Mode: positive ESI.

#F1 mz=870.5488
86.096 / 7 C5H12N+
104.108 / 1 C5H14NO+
109.100 / 1 C8H13+
146.981 / 1
184.071 / 14
392.350 / 1 C25H46NO2+
541.390 / 1
584.252 / 1
585.255 / 2
586.265 / 2
687.477 / 5
706.787 / 1
811.472 / 18 C43H72O12P+ loss of C3H9N
812.474 / 5
852.539 / 2 C46H79NO11P+ loss of H2O
868.326 / 1
870.545 / 100 C46H81NO12P+ precursor
What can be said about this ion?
Ion formula probably C46H81NO12P+.

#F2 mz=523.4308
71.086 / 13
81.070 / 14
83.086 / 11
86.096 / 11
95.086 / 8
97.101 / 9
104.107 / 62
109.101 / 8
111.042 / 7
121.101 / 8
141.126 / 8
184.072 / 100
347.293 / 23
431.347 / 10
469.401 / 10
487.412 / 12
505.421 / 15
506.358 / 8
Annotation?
Losses from the precursor: H2O to 505.421, 2 H2O to 487.412, 3 H2O to 469.401. By mass alone: 121.101 C9H13+, 109.101 C8H13+, 104.107 C5H14NO+, 97.101 C7H13+, 95.086 C7H11+, 86.096 C5H12N+, 83.086 C6H11+, 81.070 C6H9+, 71.086 C5H11+.

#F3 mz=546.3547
86.096 / 9 C5H12N+
104.107 / 100 C5H14NO+
184.072 / 48
487.280 / 76 C23H45NaO7P+ loss of C3H9N
528.410 / 4
546.357 / 54 C26H54NNaO7P+ precursor
Annotation?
Likely the lipid LPC 18:0 (C26H54NO7P, [M+Na]+).

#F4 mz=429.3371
57.071 / 24 C4H9+
83.086 / 20 C6H11+
97.102 / 14 C7H13+
109.101 / 16 C8H13+
117.070 / 15 C9H9+
121.101 / 18 C9H13+
135.116 / 17 C10H15+
137.133 / 14 C10H17+
139.113 / 15
161.133 / 26 C12H17+
165.090 / 87 C10H13O2+
253.194 / 17 C19H25+
299.199 / 25 C20H27O2+
313.248 / 15
341.247 / 17 C23H33O2+ loss of C5H12O
393.314 / 22 C28H41O+ loss of 2 H2O
411.322 / 100 C28H43O2+ loss of H2O
429.335 / 42 C28H45O3+ precursor
Best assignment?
Ion formula probably C28H45O3+.

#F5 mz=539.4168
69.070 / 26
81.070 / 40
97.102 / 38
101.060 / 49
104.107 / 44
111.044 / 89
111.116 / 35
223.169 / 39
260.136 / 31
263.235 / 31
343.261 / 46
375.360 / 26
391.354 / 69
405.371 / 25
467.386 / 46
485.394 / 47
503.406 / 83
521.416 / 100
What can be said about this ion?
By mass alone: 111.116 C8H15+, 104.107 C5H14NO+, 97.102 C7H13+, 81.070 C6H9+, 69.070 C5H9+.

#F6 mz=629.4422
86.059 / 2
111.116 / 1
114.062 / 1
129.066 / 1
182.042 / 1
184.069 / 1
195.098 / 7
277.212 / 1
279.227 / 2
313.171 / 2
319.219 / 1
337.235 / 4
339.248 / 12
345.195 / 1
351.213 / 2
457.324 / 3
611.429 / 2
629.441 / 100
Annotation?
Losses from the precursor: H2O to 611.429. By mass alone: 111.116 C8H15+, 86.059 C4H8NO+.

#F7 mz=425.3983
55.055 / 21 C4H7+
57.070 / 89 C4H9+
69.070 / 52 C5H9+
71.086 / 59 C5H11+
81.071 / 22 C6H9+
83.086 / 89 C6H11+
85.102 / 42 C6H13+
95.086 / 30 C7H11+
97.102 / 100 C7H13+
107.086 / 23 C8H11+
109.102 / 20 C8H13+
111.116 / 85 C8H15+
121.101 / 25 C9H13+
123.116 / 21 C9H15+
125.132 / 20 C9H17+
135.116 / 25 C10H15+
147.116 / 18 C11H15+
151.110 / 16 C10H15O+
What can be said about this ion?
Ion formula probably C27H53O3+.

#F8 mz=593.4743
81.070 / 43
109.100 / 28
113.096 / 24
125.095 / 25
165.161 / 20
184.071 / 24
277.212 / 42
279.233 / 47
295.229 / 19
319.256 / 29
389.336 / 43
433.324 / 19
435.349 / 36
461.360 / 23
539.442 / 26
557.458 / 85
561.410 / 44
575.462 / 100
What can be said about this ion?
Losses from the precursor: H2O to 575.462, 3 H2O to 539.442. By mass alone: 81.070 C6H9+.

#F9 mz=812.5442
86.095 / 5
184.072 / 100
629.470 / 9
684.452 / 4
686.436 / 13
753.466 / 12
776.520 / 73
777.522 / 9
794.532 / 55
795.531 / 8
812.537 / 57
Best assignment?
Losses from the precursor: H2O to 794.532, 2 H2O to 776.520. By mass alone: 86.095 C5H12N+.

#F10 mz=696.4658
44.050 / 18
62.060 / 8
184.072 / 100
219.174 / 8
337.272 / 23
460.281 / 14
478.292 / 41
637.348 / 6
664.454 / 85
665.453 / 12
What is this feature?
By mass alone: 62.060 C2H8NO+, 44.050 C2H6N+.

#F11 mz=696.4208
86.096 / 11 C5H12N+
146.982 / 5 C2H5NaO4P+
165.087 / 4 C8H14NaO2+
184.072 / 23
513.354 / 30
637.345 / 85 C32H55NaO9P+ loss of C3H9N
638.344 / 11 C31H54NNaO9P+ loss of C4H10
664.456 / 7
696.420 / 100 C35H64NNaO9P+ precursor
Identity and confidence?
Ion C35H64NNaO9P+, likely [M+Na]+ of C35H64NO9P; structure open.
Structure candidates for C35H64NO9P [M+Na]+, most likely first: CCCCCCCCCCCCCCCC(=O)OCC(COP(=O)([O-])OCC[N+](C)(C)C)OC(=O)CCCCCCc1ccco1 (in silico) 0.06; other 0.94

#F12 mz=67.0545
40.018 / 6
41.039 / 100 C3H5+ loss of C2H2
65.039 / 16
67.054 / 30 C5H7+ precursor
Best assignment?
Ion formula probably C5H7+.

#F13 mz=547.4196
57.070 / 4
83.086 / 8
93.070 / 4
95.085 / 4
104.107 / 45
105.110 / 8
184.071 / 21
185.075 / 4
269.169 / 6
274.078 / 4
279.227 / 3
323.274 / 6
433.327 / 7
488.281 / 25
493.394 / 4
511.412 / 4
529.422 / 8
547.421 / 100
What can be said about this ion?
By mass alone: 104.107 C5H14NO+, 95.085 C7H11+, 93.070 C7H9+, 83.086 C6H11+, 57.070 C4H9+.

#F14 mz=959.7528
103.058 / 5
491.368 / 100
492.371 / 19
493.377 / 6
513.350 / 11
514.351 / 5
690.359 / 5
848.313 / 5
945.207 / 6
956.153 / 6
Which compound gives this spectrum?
Ion formula probably C56H104NaO10+.

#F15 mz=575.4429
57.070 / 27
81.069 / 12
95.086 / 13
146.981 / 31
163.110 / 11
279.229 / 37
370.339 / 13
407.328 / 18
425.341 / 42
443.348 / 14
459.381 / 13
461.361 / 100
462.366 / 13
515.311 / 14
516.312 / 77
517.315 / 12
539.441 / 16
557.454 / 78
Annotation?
By mass alone: 95.086 C7H11+, 57.070 C4H9+.

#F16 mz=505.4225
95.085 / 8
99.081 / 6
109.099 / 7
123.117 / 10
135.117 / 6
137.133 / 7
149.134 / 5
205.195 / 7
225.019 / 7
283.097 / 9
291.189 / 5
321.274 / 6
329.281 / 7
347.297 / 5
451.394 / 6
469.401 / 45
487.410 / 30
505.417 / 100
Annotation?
Losses from the precursor: H2O to 487.410, 2 H2O to 469.401. By mass alone: 137.133 C10H17+, 135.117 C10H15+, 123.117 C9H15+, 95.085 C7H11+. Candidate ion formulas, none certain: C30H58NaO4+ (score 0.15, explains 75%).

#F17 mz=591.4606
109.101 / 2 C8H13+
157.085 / 3 C8H13O3+
171.115 / 2
183.099 / 3
184.070 / 4
203.142 / 2 C14H19O+
277.214 / 2 C18H29O2+
279.232 / 5 C18H31O2+
295.224 / 4 C18H31O3+
389.337 / 3
429.335 / 2 C28H45O3+
459.336 / 2
461.358 / 2 C29H49O4+
537.425 / 4 C36H57O3+ loss of 3 H2O
555.439 / 12 C36H59O4+ loss of 2 H2O
559.396 / 5
573.447 / 21 C36H61O5+ loss of H2O
591.456 / 100 C36H63O6+ precursor
What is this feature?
Ion formula probably C36H63O6+.

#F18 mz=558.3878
86.096 / 6 C5H12N+
104.107 / 69 C5H14NO+
281.243 / 4 C16H34NaO2+
336.221 / 3
499.313 / 74 C25H49NaO6P+ loss of C3H9N
500.314 / 8
558.385 / 100 C28H58NNaO6P+ precursor
Which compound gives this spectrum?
Ion C28H58NNaO6P+, likely [M+Na]+ of C28H58NO6P; structure open. Likely class: Glycerophospholipids.

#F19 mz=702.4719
86.096 / 5 C5H12N+
184.072 / 100 C5H15NO4P+
702.469 / 69 C37H69NO9P+ precursor
Which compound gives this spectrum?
Tentatively the lipid PS O-31:3 (C37H68NO9P, [M+H]+). A better scan would help confirm this.

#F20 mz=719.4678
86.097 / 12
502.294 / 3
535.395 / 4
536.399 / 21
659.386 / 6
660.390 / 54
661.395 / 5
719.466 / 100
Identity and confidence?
Losses from the precursor: C3H9N to 660.390. By mass alone: 86.097 C5H12N+.

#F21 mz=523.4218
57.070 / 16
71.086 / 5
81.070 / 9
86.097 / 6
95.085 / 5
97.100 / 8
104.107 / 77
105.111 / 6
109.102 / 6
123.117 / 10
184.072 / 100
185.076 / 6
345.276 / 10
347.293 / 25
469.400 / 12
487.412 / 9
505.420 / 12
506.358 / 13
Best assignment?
By mass alone: 123.117 C9H15+, 109.102 C8H13+, 104.107 C5H14NO+, 97.100 C7H13+, 86.097 C5H12N+, 81.070 C6H9+, 71.086 C5H11+, 57.070 C4H9+.

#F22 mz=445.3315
57.070 / 11 C4H9+
67.054 / 10 C5H7+
69.070 / 15 C5H9+
71.048 / 5 C4H7O+
71.085 / 6 C5H11+
83.086 / 9 C6H11+
147.098 / 6
165.091 / 13 C10H13O2+
165.123 / 6
177.162 / 6 C13H21+
233.220 / 6
341.008 / 5
344.261 / 6
385.351 / 9
403.354 / 8
413.219 / 5
427.357 / 8
445.329 / 100 C28H45O4+ precursor
Annotation?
Ion formula probably C28H45O4+.

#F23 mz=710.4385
86.097 / 13 C5H12N+
527.368 / 30
651.361 / 93 C33H57NaO9P+ loss of C3H9N
652.366 / 9
710.435 / 100 C36H66NNaO9P+ precursor
What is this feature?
Tentatively the lipid PC 28:3;O (C36H66NO9P, [M+Na]+).

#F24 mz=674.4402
184.072 / 100 C5H15NO4P+
674.438 / 77 C35H65NO9P+ precursor
Best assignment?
Ion formula probably C35H65NO9P+.

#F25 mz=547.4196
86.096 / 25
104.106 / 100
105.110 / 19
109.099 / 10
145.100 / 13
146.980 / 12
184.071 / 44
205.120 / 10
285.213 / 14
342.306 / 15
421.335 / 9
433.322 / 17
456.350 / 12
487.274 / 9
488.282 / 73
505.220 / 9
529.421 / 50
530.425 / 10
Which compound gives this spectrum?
By mass alone: 145.100 C11H13+, 104.106 C5H14NO+, 86.096 C5H12N+.

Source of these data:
Source: Homo sapiens
MS platform: 6545 Q-TOF LC/MS
Project: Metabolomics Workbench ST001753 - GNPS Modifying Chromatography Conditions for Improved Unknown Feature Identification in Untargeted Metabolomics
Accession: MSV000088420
